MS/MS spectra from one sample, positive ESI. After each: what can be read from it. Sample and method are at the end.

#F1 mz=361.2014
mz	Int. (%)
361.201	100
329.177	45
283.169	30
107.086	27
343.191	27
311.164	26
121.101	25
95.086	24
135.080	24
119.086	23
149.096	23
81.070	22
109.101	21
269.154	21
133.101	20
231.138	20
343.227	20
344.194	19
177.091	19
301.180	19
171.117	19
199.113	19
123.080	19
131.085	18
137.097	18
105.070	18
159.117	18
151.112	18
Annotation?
Composition C21H29O5+; not identified further. RT 9.7 min.
Annotated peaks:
  361.201: C21H29O5+ precursor
  343.191: C21H27O4+ (loss of H2O)
  311.164: C20H23O3+ (loss of CH6O2)
  301.180: C19H25O3+ (loss of C2H4O2)
  283.169: C19H23O2+ (loss of C2H6O3)
  269.154: C18H21O2+ (loss of C3H8O3)
  231.138: C15H19O2+
  199.113: C14H15O+
  177.091: C11H13O2+
  171.117: C13H15+
  159.117: C12H15+
  151.112: C10H15O+
  149.096: C10H13O+
  137.097: C9H13O+
  135.080: C9H11O+
  133.101: C10H13+
  131.085: C10H11+
  123.080: C8H11O+
  121.101: C9H13+
  119.086: C9H11+
  109.101: C8H13+
  107.086: C8H11+
  105.070: C8H9+
  95.086: C7H11+
  81.070: C6H9+

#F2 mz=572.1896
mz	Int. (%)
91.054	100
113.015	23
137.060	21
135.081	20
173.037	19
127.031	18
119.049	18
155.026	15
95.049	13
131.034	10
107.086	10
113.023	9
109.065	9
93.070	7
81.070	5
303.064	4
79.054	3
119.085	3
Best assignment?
By mass alone: 137.060 C8H9O2+, 135.081 C9H11O+, 131.034 C5H7O4+, 113.023 C5H5O3+, 109.065 C7H9O+, 107.086 C8H11+, 95.049 C6H7O+, 93.070 C7H9+, 91.054 C7H7+, 81.070 C6H9+. Commonly read as 91.054 (benzyl or tropylium), though other structures fit. Tentative formulas, best first: C25H35NO12P+ 0.32. RT 9.8 min.

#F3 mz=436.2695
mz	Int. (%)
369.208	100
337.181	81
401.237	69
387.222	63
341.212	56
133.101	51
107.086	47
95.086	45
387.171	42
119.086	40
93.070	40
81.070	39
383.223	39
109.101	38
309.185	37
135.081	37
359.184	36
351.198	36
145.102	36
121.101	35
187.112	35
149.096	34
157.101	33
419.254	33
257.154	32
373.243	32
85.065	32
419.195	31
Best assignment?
Likely formula C24H34O6 ([M+NH4]+, ion C24H38NO6+). RT 9.7 min.
Possible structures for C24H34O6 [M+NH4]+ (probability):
  Mexrenoic acid, COC(=O)C1CC2=CC(=O)CCC2(C)C2CCC3(C)C(CCC3(O)CCC(=O)O)C12: 23%
  COC1OC23CCC4(O)CC(O)CCC14C2CCC1(C)C(C2=CC(=O)OC2)CCC13: 5%
  COC1OC2CC3CCC4C(CCC5(C)C(C6=CC(=O)OC6)CCC45O)C31CC2O: 5%
  not listed: 67%
Annotated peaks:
  383.223: C24H31O4+ (loss of 2 H2O + NH3)
  341.212: C22H29O3+ (loss of C2H9NO3)
  337.181: C22H25O3+ (loss of C2H13NO3)
  309.185: C21H25O2+
  257.154: C17H21O2+
  187.112: C13H15O+
  157.101: C12H13+
  149.096: C10H13O+
  145.102: C11H13+
  135.081: C9H11O+
  133.101: C10H13+
  121.101: C9H13+
  119.086: C9H11+
  109.101: C8H13+
  107.086: C8H11+
  95.086: C7H11+
  93.070: C7H9+
  85.065: C5H9O+
  81.070: C6H9+

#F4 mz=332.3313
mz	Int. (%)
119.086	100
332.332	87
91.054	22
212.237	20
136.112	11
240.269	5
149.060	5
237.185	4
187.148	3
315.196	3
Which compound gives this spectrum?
[M]+ of C23H42N; a weak lead is dodecyl-[(4-ethylphenyl)methyl]-dimethylazanium, CCCCCCCCCCCC[N+](C)(C)Cc1ccc(CC)cc1 or something close to it. Class: Benzene and substituted derivatives. RT 10.0 min.
Possible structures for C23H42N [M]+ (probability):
  dodecyl-[(4-ethylphenyl)methyl]-dimethylazanium, CCCCCCCCCCCC[N+](C)(C)Cc1ccc(CC)cc1: 69%
  not listed: 31%
Annotated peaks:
  332.332: C23H42N+ precursor
  240.269: C16H34N+ (loss of C7H8)
  212.237: C14H30N+
  136.112: C9H14N+
  119.086: C9H11+
  91.054: C7H7+

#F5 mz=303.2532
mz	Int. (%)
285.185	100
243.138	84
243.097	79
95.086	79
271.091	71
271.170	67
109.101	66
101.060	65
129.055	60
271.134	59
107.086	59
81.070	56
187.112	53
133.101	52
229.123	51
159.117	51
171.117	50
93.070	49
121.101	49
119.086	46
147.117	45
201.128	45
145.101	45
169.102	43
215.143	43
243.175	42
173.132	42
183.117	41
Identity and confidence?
Likely formula C17H34O4 ([M+H]+, ion C17H35O4+). RT 9.9 min.

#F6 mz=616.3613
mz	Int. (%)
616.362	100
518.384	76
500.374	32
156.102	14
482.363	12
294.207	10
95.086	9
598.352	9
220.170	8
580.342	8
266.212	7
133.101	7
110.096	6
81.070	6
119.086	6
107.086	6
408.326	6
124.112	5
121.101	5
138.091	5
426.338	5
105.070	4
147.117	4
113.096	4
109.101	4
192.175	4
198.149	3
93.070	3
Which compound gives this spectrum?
Mass differences fit H3PO4 to 518.384. By mass alone: 156.102 C8H14NO2+, 147.117 C11H15+, 138.091 C8H12NO+, 133.101 C10H13+, 124.112 C8H14N+, 121.101 C9H13+, 119.086 C9H11+, 113.096 C7H13O+, 110.096 C7H12N+, 107.086 C8H11+, 105.070 C8H9+, 95.086 C7H11+, 81.070 C6H9+. Tentative formulas, best first: C33H55KNO7+ 0.29. RT 9.9 min.

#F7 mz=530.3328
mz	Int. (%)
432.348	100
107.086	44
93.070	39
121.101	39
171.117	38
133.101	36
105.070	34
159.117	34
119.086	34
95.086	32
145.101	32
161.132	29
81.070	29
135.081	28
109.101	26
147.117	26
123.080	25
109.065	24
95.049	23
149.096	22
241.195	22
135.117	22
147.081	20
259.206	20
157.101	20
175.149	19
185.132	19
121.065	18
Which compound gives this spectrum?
Ion formula probably C27H48NO9+. RT 9.7 min.
Annotated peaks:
  259.206: C18H27O+
  241.195: C18H25+
  185.132: C14H17+
  175.149: C13H19+
  171.117: C13H15+
  161.132: C12H17+
  159.117: C12H15+
  157.101: C12H13+
  149.096: C10H13O+
  147.117: C11H15+
  147.081: C10H11O+
  145.101: C11H13+
  135.117: C10H15+
  135.081: C9H11O+
  133.101: C10H13+
  123.080: C8H11O+
  121.101: C9H13+
  121.065: C8H9O+
  119.086: C9H11+
  109.101: C8H13+
  109.065: C7H9O+
  107.086: C8H11+
  105.070: C8H9+
  95.086: C7H11+
  95.049: C6H7O+
  93.070: C7H9+
  81.070: C6H9+

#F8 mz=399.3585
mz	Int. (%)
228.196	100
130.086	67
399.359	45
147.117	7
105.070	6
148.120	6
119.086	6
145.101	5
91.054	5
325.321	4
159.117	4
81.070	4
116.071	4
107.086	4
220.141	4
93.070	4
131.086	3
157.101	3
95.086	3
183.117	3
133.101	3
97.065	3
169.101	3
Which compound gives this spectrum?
Likely formula C23H46N2O3 ([M+H]+, ion C23H47N2O3+). RT 9.6 min.
Annotated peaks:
  399.359: C23H47N2O3+ precursor
  325.321: C20H41N2O+ (loss of C3H6O2)
  228.196: C13H26NO2+
  159.117: C12H15+
  147.117: C11H15+
  145.101: C11H13+
  130.086: C6H12NO2+
  119.086: C9H11+
  105.070: C8H9+
  91.054: C7H7+
  81.070: C6H9+

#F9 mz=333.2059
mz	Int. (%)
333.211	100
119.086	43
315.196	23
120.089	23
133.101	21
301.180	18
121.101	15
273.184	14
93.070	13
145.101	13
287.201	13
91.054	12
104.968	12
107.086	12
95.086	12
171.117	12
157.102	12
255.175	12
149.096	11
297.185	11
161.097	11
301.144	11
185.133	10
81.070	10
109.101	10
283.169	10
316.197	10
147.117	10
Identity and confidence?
Mass differences fit H2O to 315.196, CH4O to 301.180, CH2O2 to 287.201, C2H4O2 to 273.184. By mass alone: 171.117 C13H15+, 157.102 C12H13+, 149.096 C10H13O+, 147.117 C11H15+, 145.101 C11H13+, 133.101 C10H13+, 121.101 C9H13+, 119.086 C9H11+, 109.101 C8H13+, 107.086 C8H11+, 95.086 C7H11+, 93.070 C7H9+, 91.054 C7H7+, 81.070 C6H9+. Commonly read as 91.054 (benzyl or tropylium), though other structures fit. RT 9.9 min.

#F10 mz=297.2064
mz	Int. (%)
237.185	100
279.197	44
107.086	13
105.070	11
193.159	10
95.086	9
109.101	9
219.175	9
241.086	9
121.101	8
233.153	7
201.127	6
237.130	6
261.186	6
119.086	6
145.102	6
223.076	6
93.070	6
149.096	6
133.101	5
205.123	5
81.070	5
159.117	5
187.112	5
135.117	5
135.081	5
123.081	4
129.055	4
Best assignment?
Likely formula C17H28O4 ([M+H]+, ion C17H29O4+). RT 9.7 min.
Annotated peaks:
  261.186: C17H25O2+ (loss of 2 H2O)
  237.185: C15H25O2+ (loss of C2H4O2)
  233.153: C15H21O2+ (loss of C2H8O2)
  219.175: C15H23O+ (loss of C2H6O3)
  201.127: C14H17O+ (loss of C3H12O3)
  193.159: C13H21O+
  159.117: C12H15+
  149.096: C10H13O+
  145.102: C11H13+
  135.117: C10H15+
  135.081: C9H11O+
  133.101: C10H13+
  129.055: C6H9O3+
  123.081: C8H11O+
  121.101: C9H13+
  119.086: C9H11+
  109.101: C8H13+
  107.086: C8H11+
  105.070: C8H9+
  95.086: C7H11+
  93.070: C7H9+
  81.070: C6H9+

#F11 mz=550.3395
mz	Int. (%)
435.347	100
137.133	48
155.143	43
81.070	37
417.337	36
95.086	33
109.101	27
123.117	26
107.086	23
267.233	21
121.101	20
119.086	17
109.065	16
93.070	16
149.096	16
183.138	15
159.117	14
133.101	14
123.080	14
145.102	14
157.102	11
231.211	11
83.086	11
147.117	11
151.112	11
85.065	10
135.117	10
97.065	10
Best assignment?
Likely formula C27H48O8S ([M+NH4]+, ion C27H52NO8S+). RT 10.0 min.
Annotated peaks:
  267.233: C17H31O2+
  231.211: C17H27+
  183.138: C11H19O2+
  159.117: C12H15+
  157.102: C12H13+
  155.143: C10H19O+
  151.112: C10H15O+
  149.096: C10H13O+
  147.117: C11H15+
  145.102: C11H13+
  137.133: C10H17+
  135.117: C10H15+
  133.101: C10H13+
  123.117: C9H15+
  123.080: C8H11O+
  121.101: C9H13+
  119.086: C9H11+
  109.101: C8H13+
  109.065: C7H9O+
  107.086: C8H11+
  97.065: C6H9O+
  95.086: C7H11+
  93.070: C7H9+
  85.065: C5H9O+
  83.086: C6H11+
  81.070: C6H9+

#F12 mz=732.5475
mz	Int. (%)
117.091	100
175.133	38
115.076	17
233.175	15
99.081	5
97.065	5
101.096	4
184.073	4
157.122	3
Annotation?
[M+NH4]+ of C36H74O13; best candidate, uncertain: PPG (12), CC(O)COC(C)COC(C)COC(C)COC(C)COC(C)COC(C)COC(C)COC(C)COC(C)COC(C)COC(C)CO. Class: Organooxygen compounds. RT 9.7 min.
Possible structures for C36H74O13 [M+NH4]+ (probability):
  PPG (12), CC(O)COC(C)COC(C)COC(C)COC(C)COC(C)COC(C)COC(C)COC(C)COC(C)COC(C)COC(C)CO: 68%
  OCCCOCCCOCCCOCCCOCCCOCCCOCCCOCCCOCCCOCCCOCCCOCCCO: 5%
  not listed: 27%
Annotated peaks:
  233.175: C12H25O4+
  175.133: C9H19O3+
  117.091: C6H13O2+
  115.076: C6H11O2+
  101.096: C6H13O+
  99.081: C6H11O+
  97.065: C6H9O+

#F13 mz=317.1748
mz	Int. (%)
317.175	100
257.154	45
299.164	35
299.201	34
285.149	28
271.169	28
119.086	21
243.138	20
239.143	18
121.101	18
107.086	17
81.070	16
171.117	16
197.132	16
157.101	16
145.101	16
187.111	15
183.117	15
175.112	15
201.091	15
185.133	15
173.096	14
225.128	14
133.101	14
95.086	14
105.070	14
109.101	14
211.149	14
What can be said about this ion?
Likely formula C19H24O4 ([M+H]+, ion C19H25O4+). RT 9.6 min.
Annotated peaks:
  317.175: C19H25O4+ precursor
  299.164: C19H23O3+ (loss of H2O)
  285.149: C18H21O3+ (loss of CH4O)
  271.169: C18H23O2+ (loss of CH2O2)
  257.154: C17H21O2+ (loss of C2H4O2)
  243.138: C16H19O2+ (loss of C3H6O2)
  239.143: C17H19O+ (loss of C2H6O3)
  225.128: C16H17O+ (loss of C3H8O3)
  211.149: C16H19+
  201.091: C13H13O2+
  197.132: C15H17+
  187.111: C13H15O+
  185.133: C14H17+
  183.117: C14H15+
  175.112: C12H15O+
  173.096: C12H13O+
  171.117: C13H15+
  157.101: C12H13+
  145.101: C11H13+
  133.101: C10H13+
  121.101: C9H13+
  119.086: C9H11+
  109.101: C8H13+
  107.086: C8H11+
  105.070: C8H9+
  95.086: C7H11+
  81.070: C6H9+

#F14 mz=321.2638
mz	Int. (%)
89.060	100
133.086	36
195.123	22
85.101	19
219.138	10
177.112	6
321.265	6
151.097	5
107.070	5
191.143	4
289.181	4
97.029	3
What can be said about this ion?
[M+H]+ of C17H36O5; a weak lead is 2-[2-[2-(2-nonoxyethoxy)ethoxy]ethoxy]ethanol, CCCCCCCCCOCCOCCOCCOCCO or something close to it. Class: Organooxygen compounds. RT 9.9 min.
Possible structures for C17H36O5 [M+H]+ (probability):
  2-[2-[2-(2-nonoxyethoxy)ethoxy]ethoxy]ethanol, CCCCCCCCCOCCOCCOCCOCCO: 20%
  not listed: 80%
Annotated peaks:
  321.265: C17H37O5+ precursor
  195.123: C8H19O5+
  151.097: C6H15O4+
  107.070: C4H11O3+
  85.101: C6H13+

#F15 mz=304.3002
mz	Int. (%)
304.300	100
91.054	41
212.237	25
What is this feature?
Benzododecinium, CCCCCCCCCCCC[N+](C)(C)Cc1ccccc1 or a close isomer (C21H38N, [M]+). Class: Benzene and substituted derivatives. RT 9.7 min.
Possible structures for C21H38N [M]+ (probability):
  Benzododecinium, CCCCCCCCCCCC[N+](C)(C)Cc1ccccc1: 97%
  not listed: 3%
Annotated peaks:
  304.300: C21H38N+ precursor
  212.237: C14H30N+ (loss of C7H8)
  91.054: C7H7+

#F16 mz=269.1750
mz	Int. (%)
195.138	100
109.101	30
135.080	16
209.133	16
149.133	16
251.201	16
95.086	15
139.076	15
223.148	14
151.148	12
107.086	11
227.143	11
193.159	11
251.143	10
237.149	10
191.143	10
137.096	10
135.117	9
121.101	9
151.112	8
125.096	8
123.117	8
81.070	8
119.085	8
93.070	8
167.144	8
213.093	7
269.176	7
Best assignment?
Likely formula C15H24O4 ([M+H]+, ion C15H25O4+). RT 9.7 min.
Annotated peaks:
  269.176: C15H25O4+ precursor
  237.149: C14H21O3+ (loss of CH4O)
  195.138: C12H19O2+ (loss of C3H6O2)
  193.159: C13H21O+ (loss of C2H4O3)
  191.143: C13H19O+ (loss of C2H6O3)
  167.144: C11H19O+
  151.148: C11H19+
  151.112: C10H15O+
  149.133: C11H17+
  139.076: C8H11O2+
  137.096: C9H13O+
  135.117: C10H15+
  135.080: C9H11O+
  125.096: C8H13O+
  123.117: C9H15+
  121.101: C9H13+
  119.085: C9H11+
  109.101: C8H13+
  107.086: C8H11+
  95.086: C7H11+
  93.070: C7H9+
  81.070: C6H9+

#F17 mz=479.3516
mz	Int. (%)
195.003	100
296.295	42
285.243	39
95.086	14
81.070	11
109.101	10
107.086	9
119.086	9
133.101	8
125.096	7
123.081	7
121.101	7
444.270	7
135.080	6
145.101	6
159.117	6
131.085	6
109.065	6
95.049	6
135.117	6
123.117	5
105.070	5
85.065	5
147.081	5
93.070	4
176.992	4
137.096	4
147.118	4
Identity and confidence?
By mass alone: 159.117 C12H15+, 145.101 C11H13+, 135.117 C10H15+, 135.080 C9H11O+, 133.101 C10H13+, 131.085 C10H11+, 125.096 C8H13O+, 123.117 C9H15+, 123.081 C8H11O+, 121.101 C9H13+, 119.086 C9H11+, 109.101 C8H13+, 109.065 C7H9O+, 107.086 C8H11+, 105.070 C8H9+, 95.086 C7H11+, 95.049 C6H7O+, 81.070 C6H9+. RT 10.0 min.

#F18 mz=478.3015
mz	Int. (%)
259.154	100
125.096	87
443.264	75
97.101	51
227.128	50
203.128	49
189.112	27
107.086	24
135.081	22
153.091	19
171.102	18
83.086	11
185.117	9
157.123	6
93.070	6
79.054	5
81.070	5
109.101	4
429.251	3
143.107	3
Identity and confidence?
Ion formula probably C23H44NO9+. RT 9.9 min.
Annotated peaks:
  443.264: C23H39O8+ (loss of H2O + NH3)
  259.154: C13H23O5+
  227.128: C12H19O4+
  203.128: C10H19O4+
  189.112: C9H17O4+
  185.117: C10H17O3+
  171.102: C9H15O3+
  157.123: C9H17O2+
  153.091: C9H13O2+
  135.081: C9H11O+
  125.096: C8H13O+
  107.086: C8H11+
  97.101: C7H13+
  93.070: C7H9+
  83.086: C6H11+
  81.070: C6H9+
  79.054: C6H7+

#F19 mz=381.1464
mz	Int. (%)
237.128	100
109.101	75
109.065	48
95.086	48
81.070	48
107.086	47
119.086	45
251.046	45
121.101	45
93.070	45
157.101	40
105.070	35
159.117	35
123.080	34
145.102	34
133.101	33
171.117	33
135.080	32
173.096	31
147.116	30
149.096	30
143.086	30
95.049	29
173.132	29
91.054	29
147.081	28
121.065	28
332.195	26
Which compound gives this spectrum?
By mass alone: 173.132 C13H17+, 171.117 C13H15+, 159.117 C12H15+, 157.101 C12H13+, 149.096 C10H13O+, 145.102 C11H13+, 143.086 C11H11+, 135.080 C9H11O+, 133.101 C10H13+, 123.080 C8H11O+, 121.101 C9H13+, 121.065 C8H9O+, 119.086 C9H11+, 109.101 C8H13+, 109.065 C7H9O+, 107.086 C8H11+, 105.070 C8H9+, 95.086 C7H11+, 95.049 C6H7O+, 93.070 C7H9+, 91.054 C7H7+, 81.070 C6H9+. Commonly read as 91.054 (benzyl or tropylium), though other structures fit. Tentative formulas, best first: C24H22NaO3+ 0.14. RT 9.8 min.

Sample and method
Source given for the study: Ocean Environmental Samples
MS platform: Q Exactive
Sample metadata: method: Q Exactive
Data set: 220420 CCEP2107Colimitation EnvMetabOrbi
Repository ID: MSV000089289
